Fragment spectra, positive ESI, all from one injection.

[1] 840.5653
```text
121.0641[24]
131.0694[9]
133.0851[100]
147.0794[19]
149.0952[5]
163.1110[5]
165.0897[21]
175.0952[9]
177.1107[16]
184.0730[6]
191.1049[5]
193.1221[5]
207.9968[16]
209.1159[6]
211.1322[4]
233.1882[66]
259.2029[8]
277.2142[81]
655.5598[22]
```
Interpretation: Likely formula C42H78O15 ([M+NH4]+, ion C42H82NO15+). Elutes at 12.1 min.
Chance of each structure for C42H78O15 [M+NH4]+: Triton X-100.14, CC(C)(C)CC(C)(C)c1ccc(OCCOCCOCCOCCOCCOCCOCCOCCOCCOCCOCCOCCOCCOCCO)cc1 0.45; CCCCCCCCc1ccc(OCCOCCOCCOCCOCCOCCOCCOCCOCCOCCOCCOCCOCCOCCO)cc1 0.15; none of these 0.40
Annotated peaks: 277.2142 C18H29O2+; 233.1882 C16H25O+; 211.1322 C12H19O3+; 209.1159 C12H17O3+; 193.1221 C12H17O2+; 191.1049 C12H15O2+; 177.1107 C8H17O4+; 175.0952 C8H15O4+; 165.0897 C10H13O2+; 163.1110 C11H15O+; 149.0952 C10H13O+; 147.0794 C10H11O+; 133.0851 C6H13O3+; 131.0694 C6H11O3+; 121.0641 C8H9O+

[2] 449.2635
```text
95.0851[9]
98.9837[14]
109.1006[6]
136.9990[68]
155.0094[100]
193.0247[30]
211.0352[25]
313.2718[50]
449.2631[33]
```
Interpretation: Tentative formulas, best first: C22H42O7P+ (100% of fragment height). By mass alone: 109.1006 C8H13+, 95.0851 C7H11+. Elutes at 12.1 min.

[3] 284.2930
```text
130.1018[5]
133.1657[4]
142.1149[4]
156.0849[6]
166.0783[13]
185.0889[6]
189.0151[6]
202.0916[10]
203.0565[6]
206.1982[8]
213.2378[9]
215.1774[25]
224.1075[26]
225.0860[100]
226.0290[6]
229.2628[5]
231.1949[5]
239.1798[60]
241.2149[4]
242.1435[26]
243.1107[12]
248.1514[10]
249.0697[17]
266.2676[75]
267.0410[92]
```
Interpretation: Tentative composition C18H38NO+. Much of the strong signal is not assigned to this ion. Elutes at 12.4 min.

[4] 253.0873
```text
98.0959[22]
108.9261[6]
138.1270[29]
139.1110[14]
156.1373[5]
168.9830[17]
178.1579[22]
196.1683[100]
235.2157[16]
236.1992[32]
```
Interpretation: By mass alone: 139.1110 C9H15O+. Elutes at 12.5 min.

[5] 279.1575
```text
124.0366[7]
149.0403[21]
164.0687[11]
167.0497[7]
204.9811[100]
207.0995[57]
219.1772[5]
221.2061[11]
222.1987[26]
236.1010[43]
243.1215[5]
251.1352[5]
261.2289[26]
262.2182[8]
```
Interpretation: Tentative composition C16H23O4+. This scan alone may not settle the call. Much of the strong signal is not assigned to this ion. Elutes at 12.6 min.

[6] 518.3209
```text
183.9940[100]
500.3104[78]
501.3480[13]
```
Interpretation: Tentative formulas, best first: C26H49NO7P+ (81% of fragment height). Top candidate: [M+H]+ of C26H48NO7P. Neutral losses: H2O to 500.3104. Elutes at 12.7 min.

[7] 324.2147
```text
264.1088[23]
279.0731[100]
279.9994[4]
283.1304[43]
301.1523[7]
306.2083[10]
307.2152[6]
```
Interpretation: Tentative composition C18H30NO4+. Much of the strong signal is not assigned to this ion. Elutes at 12.9 min.

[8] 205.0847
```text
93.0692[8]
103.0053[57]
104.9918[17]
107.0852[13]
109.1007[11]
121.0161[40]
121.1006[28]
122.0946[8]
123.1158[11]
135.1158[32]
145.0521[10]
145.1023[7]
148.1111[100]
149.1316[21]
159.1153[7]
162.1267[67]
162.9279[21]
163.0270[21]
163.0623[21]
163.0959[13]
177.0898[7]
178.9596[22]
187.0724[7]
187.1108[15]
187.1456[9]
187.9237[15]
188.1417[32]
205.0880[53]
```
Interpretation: Tentative composition C12H13O3+. The call may need more than this one scan. Elutes at 13.1 min.

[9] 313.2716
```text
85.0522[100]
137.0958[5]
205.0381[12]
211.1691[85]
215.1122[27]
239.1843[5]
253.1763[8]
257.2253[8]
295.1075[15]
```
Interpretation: Tentative composition C19H37O3+. Much of the strong signal is not assigned to this ion. Elutes at 13.2 min.

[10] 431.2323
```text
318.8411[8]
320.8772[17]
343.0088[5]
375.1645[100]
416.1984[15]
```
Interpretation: Unassigned. Elutes at 13.5 min.

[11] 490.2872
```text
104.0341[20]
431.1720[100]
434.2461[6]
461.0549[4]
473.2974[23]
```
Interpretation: Composition C22H46NNaO7P+; not identified further. This scan alone may not settle the call. Much of the strong signal is not assigned to this ion. Elutes at 13.6 min.

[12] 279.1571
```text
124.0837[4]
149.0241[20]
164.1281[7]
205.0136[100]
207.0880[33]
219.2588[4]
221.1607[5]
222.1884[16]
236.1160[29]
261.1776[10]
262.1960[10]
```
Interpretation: Tentative composition C16H23O4+. This scan alone may not settle the call. Much of the strong signal is not assigned to this ion. Elutes at 13.6 min.

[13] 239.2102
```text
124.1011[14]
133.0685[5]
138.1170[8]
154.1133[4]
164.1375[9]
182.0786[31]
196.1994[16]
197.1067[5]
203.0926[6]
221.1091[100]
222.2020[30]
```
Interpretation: Composition C14H27N2O+; not identified further. This scan alone may not settle the call. Much of the strong signal is not assigned to this ion. Elutes at 13.8 min.

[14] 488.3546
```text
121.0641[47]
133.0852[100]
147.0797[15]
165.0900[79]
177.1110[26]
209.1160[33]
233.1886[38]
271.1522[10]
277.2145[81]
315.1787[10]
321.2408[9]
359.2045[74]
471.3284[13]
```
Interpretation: Likely CC(C)(C)CC(C)(C)c1ccc(OCCOCCOCCOCCOCCOCCO)cc1 (C26H46O7, [M+NH4]+). Likely class: Benzene and substituted derivatives. Elutes at 13.8 min.
Chance of each structure for C26H46O7 [M+NH4]+: CC(C)(C)CC(C)(C)c1ccc(OCCOCCOCCOCCOCCOCCO)cc1 0.73; none of these 0.27
Annotated peaks: 471.3284 C26H47O7+ (loss of NH3); 359.2045 C18H31O7+ (loss of C8H19N); 315.1787 C16H27O6+ (loss of C10H23NO); 271.1522 C14H23O5+; 233.1886 C16H25O+; 209.1160 C12H17O3+; 165.0900 C10H13O2+; 147.0797 C10H11O+; 121.0641 C8H9O+

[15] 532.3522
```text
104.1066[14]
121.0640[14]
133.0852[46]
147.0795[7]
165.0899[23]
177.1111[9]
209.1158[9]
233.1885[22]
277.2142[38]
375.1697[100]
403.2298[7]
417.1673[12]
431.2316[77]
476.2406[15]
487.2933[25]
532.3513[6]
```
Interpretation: By mass alone: 133.0852 C6H13O3+, 121.0640 C8H9O+, 104.1066 C5H14NO+. Elutes at 13.9 min.

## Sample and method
Source: Mus musculus
Preparation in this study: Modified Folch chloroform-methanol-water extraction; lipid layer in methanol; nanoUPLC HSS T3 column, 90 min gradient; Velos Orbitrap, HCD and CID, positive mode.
Strain: C57BL/6J
Material: lung
Method: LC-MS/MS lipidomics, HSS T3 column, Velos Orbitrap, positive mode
Project: Lipidomics reveals dramatic lipid compositional changes in the maturing postnatal lung
